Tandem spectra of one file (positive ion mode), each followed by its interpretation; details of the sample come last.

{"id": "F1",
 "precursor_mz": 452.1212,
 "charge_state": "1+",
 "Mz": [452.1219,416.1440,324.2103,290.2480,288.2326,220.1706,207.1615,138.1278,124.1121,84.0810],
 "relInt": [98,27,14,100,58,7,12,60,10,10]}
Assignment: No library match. Formula: undetermined. Mass differences fit HCl to 416.1440. By mass alone: 138.1278 C9H16N+, 124.1121 C8H14N+, 84.0810 C5H10N+. Observed at 9.3 min.

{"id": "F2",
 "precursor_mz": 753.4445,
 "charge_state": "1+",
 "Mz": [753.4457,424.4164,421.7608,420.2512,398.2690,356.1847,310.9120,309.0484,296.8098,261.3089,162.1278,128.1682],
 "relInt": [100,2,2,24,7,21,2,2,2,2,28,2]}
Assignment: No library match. Ranked ion formulas (unconfirmed): C44H62N2NaO7+ 0.27. By mass alone: 162.1278 C11H16N+. Observed at 9.4 min.

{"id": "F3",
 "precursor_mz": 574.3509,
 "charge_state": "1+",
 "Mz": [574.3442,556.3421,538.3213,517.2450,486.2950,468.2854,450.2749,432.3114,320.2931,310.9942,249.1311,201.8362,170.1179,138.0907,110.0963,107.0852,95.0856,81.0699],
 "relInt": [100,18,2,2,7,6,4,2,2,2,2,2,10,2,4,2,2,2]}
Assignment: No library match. Formula: undetermined. By mass alone: 170.1179 C9H16NO2+, 110.0963 C7H12N+, 107.0852 C8H11+, 95.0856 C7H11+, 81.0699 C6H9+. Observed at 8.4 min.

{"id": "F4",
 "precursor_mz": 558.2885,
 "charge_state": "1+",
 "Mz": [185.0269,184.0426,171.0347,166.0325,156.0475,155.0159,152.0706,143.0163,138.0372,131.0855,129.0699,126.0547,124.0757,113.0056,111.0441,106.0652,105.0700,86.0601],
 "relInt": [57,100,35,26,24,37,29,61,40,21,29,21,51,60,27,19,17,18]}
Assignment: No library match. Ranked ion formulas (unconfirmed): C31H44NO6S+ 0.78. If C31H44NO6S+: fragment formulas: 185.0269 C8H9O3S+, 184.0426 C8H10NO2S+, 166.0325 C8H8NOS+, 156.0475 C7H10NOS+, 155.0159 C7H7O2S+, 152.0706 C8H10NO2+, 143.0163 C6H7O2S+, 138.0372 C7H8NS+, 131.0855 C10H11+, 129.0699 C10H9+, 126.0547 C6H8NO2+, 124.0757 C7H10NO+, 113.0056 C5H5OS+, 111.0441 C6H7O2+, 106.0652 C7H8N+, 105.0700 C8H9+, 86.0601 C4H8NO+. Observed at 9.1 min.

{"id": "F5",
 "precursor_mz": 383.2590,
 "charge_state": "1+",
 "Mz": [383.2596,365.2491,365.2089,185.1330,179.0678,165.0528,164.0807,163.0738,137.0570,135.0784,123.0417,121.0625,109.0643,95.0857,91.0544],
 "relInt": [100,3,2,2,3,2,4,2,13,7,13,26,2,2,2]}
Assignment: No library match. Formula: undetermined. Mass differences fit H2O to 365.2491. By mass alone: 95.0857 C7H11+, 91.0544 C7H7+. Observed at 9.8 min.

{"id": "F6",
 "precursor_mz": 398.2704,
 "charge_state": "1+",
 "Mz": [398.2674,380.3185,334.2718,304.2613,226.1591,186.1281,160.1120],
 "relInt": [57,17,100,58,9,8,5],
 "assignment": ["precursor","","C19H37NNaO2+ (CH4OS lost)","C18H35NNaO+ (C2H6O2S lost)","","","C11H14N+"]}
Assignment: Tentative composition C20H41NNaO3S+. Observed at 9.6 min.

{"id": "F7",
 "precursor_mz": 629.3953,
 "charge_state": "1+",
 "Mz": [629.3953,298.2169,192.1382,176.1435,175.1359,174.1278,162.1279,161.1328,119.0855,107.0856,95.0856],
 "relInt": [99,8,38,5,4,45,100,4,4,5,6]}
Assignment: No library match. Ranked ion formulas (unconfirmed): C39H53N2O5+ 0.41. By mass alone: 174.1278 C12H16N+, 162.1279 C11H16N+, 95.0856 C7H11+. Observed at 8.2 min.

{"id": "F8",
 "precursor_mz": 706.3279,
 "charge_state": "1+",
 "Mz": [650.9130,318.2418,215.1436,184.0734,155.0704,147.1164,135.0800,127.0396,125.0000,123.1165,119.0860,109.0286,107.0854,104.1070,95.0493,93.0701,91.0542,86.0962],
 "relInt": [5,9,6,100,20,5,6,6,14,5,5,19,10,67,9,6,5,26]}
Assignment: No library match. Ranked ion formulas (unconfirmed): C42H48ClF3NO3+ 0.83; C45H44N3O5+ 0.11. The first would be C42H47ClF3NO3 as [M+H]+. If C42H48ClF3NO3+: assigned ions: 318.2418 C20H32NO2+, 184.0734 C6H15ClNO3+, 155.0704 C8H11O3+, 147.1164 C11H15+, 135.0800 C9H11O+, 127.0396 C6H7O3+, 125.0000 C3H6ClO3+, 123.1165 C9H15+, 107.0854 C8H11+, 104.1070 C5H14NO+, 95.0493 C6H7O+, 91.0542 C7H7+, 86.0962 C5H12N+. Observed at 10.3 min.

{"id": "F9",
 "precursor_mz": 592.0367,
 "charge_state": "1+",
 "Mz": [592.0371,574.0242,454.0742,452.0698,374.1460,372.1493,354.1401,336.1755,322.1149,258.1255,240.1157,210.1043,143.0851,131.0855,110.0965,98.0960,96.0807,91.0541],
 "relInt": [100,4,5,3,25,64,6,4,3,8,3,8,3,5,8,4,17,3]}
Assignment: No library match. Formula: undetermined. By mass alone: 143.0851 C11H11+, 131.0855 C10H11+, 110.0965 C7H12N+, 98.0960 C6H12N+, 96.0807 C6H10N+. Observed at 9.1 min.

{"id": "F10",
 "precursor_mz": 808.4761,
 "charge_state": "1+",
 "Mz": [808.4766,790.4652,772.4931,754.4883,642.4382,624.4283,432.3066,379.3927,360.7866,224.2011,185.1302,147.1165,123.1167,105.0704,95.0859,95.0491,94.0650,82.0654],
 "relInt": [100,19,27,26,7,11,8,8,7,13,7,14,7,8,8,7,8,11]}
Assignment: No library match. Formula: undetermined. Mass differences fit H2O to 790.4652. By mass alone: 147.1165 C11H15+, 123.1167 C9H15+, 105.0704 C8H9+, 95.0859 C7H11+, 95.0491 C6H7O+, 94.0650 C6H8N+, 82.0654 C5H8N+. Observed at 9.4 min.

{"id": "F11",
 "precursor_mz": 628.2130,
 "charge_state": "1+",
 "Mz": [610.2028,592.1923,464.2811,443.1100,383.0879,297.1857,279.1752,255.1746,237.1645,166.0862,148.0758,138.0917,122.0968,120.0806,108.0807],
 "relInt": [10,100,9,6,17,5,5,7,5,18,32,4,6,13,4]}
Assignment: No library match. Ranked ion formulas (unconfirmed): C30H34N3O12+ 0.36. Mass differences fit 2 H2O to 592.1923. By mass alone: 122.0968 C8H12N+, 120.0806 C8H10N+. Observed at 8.5 min.

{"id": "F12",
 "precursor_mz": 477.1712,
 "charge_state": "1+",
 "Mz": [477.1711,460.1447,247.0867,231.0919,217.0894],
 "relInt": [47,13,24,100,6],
 "assignment": ["precursor","C32H18N3O+ (NH3 lost)","C16H11N2O+","C16H11N2+",""]}
Assignment: C32H21N4O+; most likely C32H20N4O as [M+H]+. No structure assigned. Observed at 8.5 min.

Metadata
Source given for the study: environmental samples
Instrument: Q Exactive
Preparation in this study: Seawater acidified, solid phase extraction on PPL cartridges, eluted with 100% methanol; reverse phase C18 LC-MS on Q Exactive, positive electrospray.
Sample: method: C18 reverse phase, Q Exactive, positive ESI; setting: oxycline; material: dissolved organic matter from seawater (PPL extract); extract: solid phase extraction (PPL), methanol
Study: Lab ETNP 2017 and 2018
